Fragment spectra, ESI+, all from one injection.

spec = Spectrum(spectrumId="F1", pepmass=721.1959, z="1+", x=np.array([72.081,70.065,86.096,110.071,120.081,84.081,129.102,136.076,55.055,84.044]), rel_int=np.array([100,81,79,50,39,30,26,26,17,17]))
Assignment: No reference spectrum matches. No formula scored well. By mass alone: 136.076 C8H10NO+, 129.102 C6H13N2O+, 120.081 C8H10N+, 110.071 C5H8N3+, 86.096 C5H12N+, 84.081 C5H10N+, 84.044 C4H6NO+, 72.081 C4H10N+, 70.065 C4H8N+, 55.055 C4H7+. Commonly read as 136.076 (tyrosine immonium), 120.081 (phenylalanine immonium), 110.071 (histidine immonium), though other structures fit. tR 232 s.

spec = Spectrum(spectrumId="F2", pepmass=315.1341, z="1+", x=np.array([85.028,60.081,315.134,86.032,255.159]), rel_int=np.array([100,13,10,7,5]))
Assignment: Ion formula C17H19N2O4+; adduct and structure open. A better scan would help confirm this. Confidence 0.93. tR 232 s.
Structure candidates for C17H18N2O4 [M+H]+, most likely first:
- C=CC1=C(C)C(=O)NC1=Cc1[nH]c(C=O)c(CCC(=O)O)c1C 0.10
- C=CC1=C(C)C(=Cc2[nH]c(C=O)c(CCC(=O)O)c2C)NC1=O 0.09
- none of these 0.81
Peaks:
- 315.134 C17H19N2O4+ (precursor)
- 85.028 C4H5O2+
- 60.081 C3H10N+

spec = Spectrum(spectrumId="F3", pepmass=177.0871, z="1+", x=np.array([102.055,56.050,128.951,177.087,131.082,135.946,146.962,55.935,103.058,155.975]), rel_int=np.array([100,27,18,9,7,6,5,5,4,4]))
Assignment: Tentatively Ethylenediaminediacetic acid, O=C(O)CNCCNCC(=O)O (C6H12N2O4, [M+H]+). Likely class: Carboxylic acids and derivatives. A better scan would help confirm this. Confidence 0.69. tR 234 s.
Structure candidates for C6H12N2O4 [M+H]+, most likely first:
- Ethylenediaminediacetic acid, O=C(O)CNCCNCC(=O)O 0.69
- 2-amino-4-(2-aminoacetyl)oxybutanoic acid, NCC(=O)OCCC(N)C(=O)O 0.06
- none of these 0.25
Peaks:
- 177.087 C6H13N2O4+ (precursor)
- 131.082 C5H11N2O2+ (CH2O2 lost)
- 102.055 C4H8NO2+ (C2H5NO2 lost)
- 56.050 C3H6N+

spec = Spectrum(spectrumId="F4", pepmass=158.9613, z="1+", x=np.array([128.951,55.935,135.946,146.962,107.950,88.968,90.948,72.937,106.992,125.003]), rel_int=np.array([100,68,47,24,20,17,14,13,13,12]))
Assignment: Likely inorganic or metal-containing ion. Confidence 0.80. tR 235 s.

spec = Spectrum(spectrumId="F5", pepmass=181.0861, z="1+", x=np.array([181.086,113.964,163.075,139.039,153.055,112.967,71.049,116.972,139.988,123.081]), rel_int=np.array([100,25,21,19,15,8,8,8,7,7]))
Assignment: C10H13O3+; most likely C10H12O3 as [M+H]+. No structure assigned. Confidence 0.75. tR 236 s.
Structure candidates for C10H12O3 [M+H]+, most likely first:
- 1-(2,4-Dihydroxyphenyl)-1-butanone, CCCC(=O)c1ccc(O)cc1O 0.35
- 1-(3,4-dihydroxyphenyl)butan-1-one, CCCC(=O)c1ccc(O)c(O)c1 0.03
- none of these 0.62
Peaks:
- 181.086 C10H13O3+ (precursor)
- 163.075 C10H11O2+ (H2O lost)
- 153.055 C8H9O3+ (C2H4 lost)
- 139.039 C7H7O3+ (C3H6 lost)
- 123.081 C8H11O+ (C2H2O2 lost)
- 71.049 C4H7O+

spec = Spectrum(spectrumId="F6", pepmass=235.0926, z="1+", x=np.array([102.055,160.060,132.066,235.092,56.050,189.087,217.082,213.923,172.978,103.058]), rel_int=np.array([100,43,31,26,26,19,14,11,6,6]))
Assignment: Tentatively Ethylenediaminetriacetic acid, O=C(O)CNCCN(CC(=O)O)CC(=O)O (C8H14N2O6, [M+H]+). Likely class: Carboxylic acids and derivatives. Confidence 0.70. tR 239 s.
Structure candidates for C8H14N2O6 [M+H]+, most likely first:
- Ethylenediaminetriacetic acid, O=C(O)CNCCN(CC(=O)O)CC(=O)O 0.70
- none of these 0.30
Peaks:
- 235.092 C8H15N2O6+ (precursor)
- 217.082 C8H13N2O5+ (H2O lost)
- 189.087 C7H13N2O4+ (CH2O2 lost)
- 160.060 C6H10NO4+ (C2H5NO2 lost)
- 132.066 C5H10NO3+
- 102.055 C4H8NO2+
- 56.050 C3H6N+

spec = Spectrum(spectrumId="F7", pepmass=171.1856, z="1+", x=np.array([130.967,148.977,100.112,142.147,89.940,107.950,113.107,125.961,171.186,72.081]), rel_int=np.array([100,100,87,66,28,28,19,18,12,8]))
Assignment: Ion formula C10H23N2+; adduct and structure open. A better scan would help confirm this. Some main peaks are unassigned, so the spectrum may be mixed. tR 240 s.

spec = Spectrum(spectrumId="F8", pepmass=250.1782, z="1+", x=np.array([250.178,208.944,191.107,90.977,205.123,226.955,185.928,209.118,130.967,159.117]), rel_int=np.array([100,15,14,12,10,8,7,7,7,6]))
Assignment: Best ion formula, uncertain: C13H25NNaO2+. This ion alone may not settle the call. tR 240 s.

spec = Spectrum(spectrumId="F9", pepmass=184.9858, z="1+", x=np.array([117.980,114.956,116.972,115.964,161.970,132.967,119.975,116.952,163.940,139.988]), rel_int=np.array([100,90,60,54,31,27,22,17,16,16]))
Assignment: Likely inorganic or metal-containing ion. Confidence 0.80. tR 241 s.

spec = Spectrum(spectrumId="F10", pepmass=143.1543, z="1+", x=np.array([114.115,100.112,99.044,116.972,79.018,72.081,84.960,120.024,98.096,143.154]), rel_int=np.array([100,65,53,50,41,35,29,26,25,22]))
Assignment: C8H19N2+; most likely C8H18N2 as [M+H]+. No structure assigned. Some main peaks are unassigned, so the spectrum may be mixed. tR 242 s.

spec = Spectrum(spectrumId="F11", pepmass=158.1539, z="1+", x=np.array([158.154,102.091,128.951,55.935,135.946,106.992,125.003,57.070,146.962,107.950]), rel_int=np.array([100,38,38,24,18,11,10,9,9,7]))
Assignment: C9H20NO+; most likely C9H19NO as [M+H]+. No structure assigned. tR 243 s.

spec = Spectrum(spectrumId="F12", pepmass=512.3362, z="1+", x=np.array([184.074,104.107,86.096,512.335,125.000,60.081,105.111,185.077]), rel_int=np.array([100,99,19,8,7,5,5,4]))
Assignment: A weak lead: LPC 16:0;O, C24H50NO8P, [M+H]+. Confidence 0.99. tR 244 s.
Peaks:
- 512.335 C24H51NO8P+ (precursor)
- 184.074 C5H15NO4P+
- 125.000 C2H6O4P+
- 104.107 C5H14NO+
- 86.096 C5H12N+
- 60.081 C3H10N+

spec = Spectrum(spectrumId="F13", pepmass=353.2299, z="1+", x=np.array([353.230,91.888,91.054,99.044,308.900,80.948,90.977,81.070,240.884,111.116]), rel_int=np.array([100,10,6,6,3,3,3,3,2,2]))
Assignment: Ion formula C18H34NaO5+; adduct and structure open. A better scan would help confirm this. tR 244 s.

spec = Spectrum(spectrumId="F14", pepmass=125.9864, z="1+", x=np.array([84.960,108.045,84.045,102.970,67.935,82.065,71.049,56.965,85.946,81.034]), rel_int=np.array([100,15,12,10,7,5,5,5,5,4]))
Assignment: Reads as calcium adduct ion (CaC3H4NO2+). Confidence 0.65. tR 245 s.

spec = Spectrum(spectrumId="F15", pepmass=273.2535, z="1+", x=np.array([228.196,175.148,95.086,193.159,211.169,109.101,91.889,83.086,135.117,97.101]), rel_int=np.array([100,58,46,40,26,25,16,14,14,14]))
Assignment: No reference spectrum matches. Formula candidates: C15H33N2O2+ (60% of fragment height). Neutral losses: C2H7N to 228.196. By mass alone: 97.101 C7H13+, 95.086 C7H11+, 83.086 C6H11+. tR 246 s.

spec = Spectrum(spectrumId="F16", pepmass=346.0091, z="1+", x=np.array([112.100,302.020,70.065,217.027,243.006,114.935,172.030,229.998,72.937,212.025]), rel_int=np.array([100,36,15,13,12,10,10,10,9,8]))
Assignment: Reads as iron adduct ion (FeC10H14N2O8+). A better scan would help confirm this. Confidence 0.70. tR 247 s.

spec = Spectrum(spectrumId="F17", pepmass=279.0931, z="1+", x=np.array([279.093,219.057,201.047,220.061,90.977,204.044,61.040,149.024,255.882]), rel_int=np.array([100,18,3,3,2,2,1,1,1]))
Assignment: Best ion formula, uncertain: C18H16OP+. tR 252 s.

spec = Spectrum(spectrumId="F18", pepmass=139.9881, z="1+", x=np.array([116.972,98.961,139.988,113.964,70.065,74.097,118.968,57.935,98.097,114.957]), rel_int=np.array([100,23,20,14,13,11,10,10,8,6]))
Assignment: Likely inorganic or metal-containing ion. Confidence 0.80. tR 260 s.

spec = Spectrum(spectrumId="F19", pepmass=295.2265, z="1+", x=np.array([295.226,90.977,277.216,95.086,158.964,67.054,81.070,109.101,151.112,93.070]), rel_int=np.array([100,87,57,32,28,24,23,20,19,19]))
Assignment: C18H31O3+; most likely C18H30O3 as [M+H]+. No structure assigned. Confidence 0.83. tR 265 s.
Peaks:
- 295.226 C18H31O3+ (precursor)
- 277.216 C18H29O2+ (H2O lost)
- 151.112 C10H15O+
- 109.101 C8H13+
- 95.086 C7H11+
- 93.070 C7H9+
- 81.070 C6H9+
- 67.054 C5H7+

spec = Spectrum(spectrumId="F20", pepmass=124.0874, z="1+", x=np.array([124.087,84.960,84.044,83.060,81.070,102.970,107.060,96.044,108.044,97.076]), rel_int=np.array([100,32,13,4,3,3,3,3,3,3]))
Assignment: Best ion formula, uncertain: C6H10N3+. This spectrum alone may not be enough to confirm it. tR 267 s.

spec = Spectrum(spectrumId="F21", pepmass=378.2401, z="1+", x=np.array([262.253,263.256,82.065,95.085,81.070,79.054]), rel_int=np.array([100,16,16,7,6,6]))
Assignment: Ion formula C18H37NO5P+; adduct and structure open. Some main peaks are unassigned, so the spectrum may be mixed. tR 267 s.

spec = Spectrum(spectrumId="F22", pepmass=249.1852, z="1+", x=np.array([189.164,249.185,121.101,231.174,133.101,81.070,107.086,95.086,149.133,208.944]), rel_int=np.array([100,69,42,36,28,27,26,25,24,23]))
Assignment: C16H25O2+; most likely C16H24O2 as [M+H]+. No structure assigned. Confidence 0.82. tR 268 s.
Structure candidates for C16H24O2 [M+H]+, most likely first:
- CC12CCC(C1)C1(C)C2CCC2(C)OC(=O)CC21 0.06
- CC1(C)CCCC2(C)C1=CCC1(C)OC(=O)CC12 0.04
- CC1(C)CCCC2(C)C3CC(=O)OCC3=CCC12 0.03
- none of these 0.87
Peaks:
- 249.185 C16H25O2+ (precursor)
- 231.174 C16H23O+ (H2O lost)
- 189.164 C14H21+ (C2H4O2 lost)
- 149.133 C11H17+
- 133.101 C10H13+
- 121.101 C9H13+
- 107.086 C8H11+
- 95.086 C7H11+
- 81.070 C6H9+

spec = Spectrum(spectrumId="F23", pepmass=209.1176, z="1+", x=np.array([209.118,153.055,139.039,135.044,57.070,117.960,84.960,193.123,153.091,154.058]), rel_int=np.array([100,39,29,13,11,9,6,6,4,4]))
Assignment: C12H17O3+; most likely C12H16O3 as [M+H]+. No structure assigned. Confidence 0.76. tR 272 s.
Peaks:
- 209.118 C12H17O3+ (precursor)
- 153.091 C9H13O2+ (C3H4O lost)
- 153.055 C8H9O3+ (C4H8 lost)
- 139.039 C7H7O3+ (C5H10 lost)
- 135.044 C8H7O2+ (C4H10O lost)
- 57.070 C4H9+

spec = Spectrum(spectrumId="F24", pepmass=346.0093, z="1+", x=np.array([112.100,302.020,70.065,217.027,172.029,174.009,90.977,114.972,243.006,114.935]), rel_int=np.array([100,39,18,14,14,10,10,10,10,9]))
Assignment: Reads as iron adduct ion (FeC10H14N2O8+). A better scan would help confirm this. Confidence 0.70. tR 277 s.

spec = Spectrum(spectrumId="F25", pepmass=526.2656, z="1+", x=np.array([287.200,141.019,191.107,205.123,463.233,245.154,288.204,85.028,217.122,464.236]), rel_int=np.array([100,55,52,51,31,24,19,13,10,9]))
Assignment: C26H40NO10+; most likely C26H36O10 as [M+NH4]+. No structure assigned. Confidence 0.88. tR 278 s.
Peaks:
- 463.233 C25H35O8+ (CH5NO2 lost)
- 287.200 C19H27O2+
- 245.154 C16H21O2+
- 217.122 C14H17O2+
- 205.123 C13H17O2+
- 191.107 C12H15O2+
- 141.019 C6H5O4+
- 85.028 C4H5O2+

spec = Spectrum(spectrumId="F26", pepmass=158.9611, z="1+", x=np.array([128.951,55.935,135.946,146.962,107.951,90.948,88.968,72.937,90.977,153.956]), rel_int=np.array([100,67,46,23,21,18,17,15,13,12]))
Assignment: Likely inorganic or metal-containing ion. Confidence 0.80. tR 279 s.

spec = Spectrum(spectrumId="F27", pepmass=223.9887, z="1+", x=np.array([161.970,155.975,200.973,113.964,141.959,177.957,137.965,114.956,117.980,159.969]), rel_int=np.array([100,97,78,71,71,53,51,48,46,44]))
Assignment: Likely inorganic or metal-containing ion. Confidence 0.80. tR 282 s.

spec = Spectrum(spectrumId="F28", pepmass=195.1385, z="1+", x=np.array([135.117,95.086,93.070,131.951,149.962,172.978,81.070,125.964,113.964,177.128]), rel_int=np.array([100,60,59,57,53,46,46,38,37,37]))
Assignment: C12H19O2+; most likely C12H18O2 as [M+H]+. No structure assigned. tR 283 s.

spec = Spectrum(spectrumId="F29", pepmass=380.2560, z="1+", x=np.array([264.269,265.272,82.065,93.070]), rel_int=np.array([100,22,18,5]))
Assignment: Probably SPBP 18:1;O2, C18H38NO5P, as [M+H]+. Some main peaks are unassigned, so the spectrum may be mixed. tR 283 s.

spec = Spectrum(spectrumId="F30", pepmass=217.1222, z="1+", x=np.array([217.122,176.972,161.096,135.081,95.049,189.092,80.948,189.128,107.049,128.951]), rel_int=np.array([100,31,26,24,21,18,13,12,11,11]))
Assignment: Ion formula C14H17O2+; adduct and structure open. Confidence 0.98. tR 285 s.
Peaks:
- 217.122 C14H17O2+ (precursor)
- 189.128 C13H17O+ (CO lost)
- 189.092 C12H13O2+ (C2H4 lost)
- 161.096 C11H13O+ (C3H4O lost)
- 135.081 C9H11O+ (C5H6O lost)
- 107.049 C7H7O+
- 95.049 C6H7O+

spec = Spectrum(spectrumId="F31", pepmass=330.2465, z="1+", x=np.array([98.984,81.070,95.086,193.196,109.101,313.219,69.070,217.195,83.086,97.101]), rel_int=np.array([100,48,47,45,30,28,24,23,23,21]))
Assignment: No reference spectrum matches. No formula scored well. Neutral losses: NH3 to 313.219. By mass alone: 109.101 C8H13+, 97.101 C7H13+, 95.086 C7H11+, 83.086 C6H11+, 81.070 C6H9+, 69.070 C5H9+. tR 287 s.

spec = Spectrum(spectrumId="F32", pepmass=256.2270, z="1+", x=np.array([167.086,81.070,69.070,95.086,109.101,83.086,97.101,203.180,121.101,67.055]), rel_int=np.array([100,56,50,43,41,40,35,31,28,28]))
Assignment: C15H30NO2+; most likely C15H26O2 as [M+NH4]+. No structure assigned. A better scan would help confirm this. Confidence 0.81. tR 288 s.
Peaks:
- 203.180 C15H23+ (2 H2O + NH3 lost)
- 121.101 C9H13+
- 109.101 C8H13+
- 97.101 C7H13+
- 95.086 C7H11+
- 83.086 C6H11+
- 81.070 C6H9+
- 69.070 C5H9+
- 67.055 C5H7+

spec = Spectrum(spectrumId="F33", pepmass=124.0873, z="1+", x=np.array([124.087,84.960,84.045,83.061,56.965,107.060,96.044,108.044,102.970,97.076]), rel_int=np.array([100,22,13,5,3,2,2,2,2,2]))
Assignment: Best ion formula, uncertain: C6H10N3+. This spectrum alone may not be enough to confirm it. tR 288 s.

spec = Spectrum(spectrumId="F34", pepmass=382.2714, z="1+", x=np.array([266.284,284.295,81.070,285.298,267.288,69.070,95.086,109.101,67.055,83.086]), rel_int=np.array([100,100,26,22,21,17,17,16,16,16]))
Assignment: Lipid SPBP 18:0;O2 (C18H40NO5P, [M+H]+); chains and positions are not fixed. Confidence 0.92. tR 289 s.
Peaks:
- 284.295 C18H38NO+ (H3PO4 lost)
- 109.101 C8H13+
- 95.086 C7H11+
- 83.086 C6H11+
- 81.070 C6H9+
- 69.070 C5H9+
- 67.055 C5H7+

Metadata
Species: Homo sapiens
Mass spectrometer: Q Exactive
Study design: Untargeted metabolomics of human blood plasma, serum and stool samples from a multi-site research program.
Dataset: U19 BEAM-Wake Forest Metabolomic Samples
Tags: Serum, Plasma, Fecal
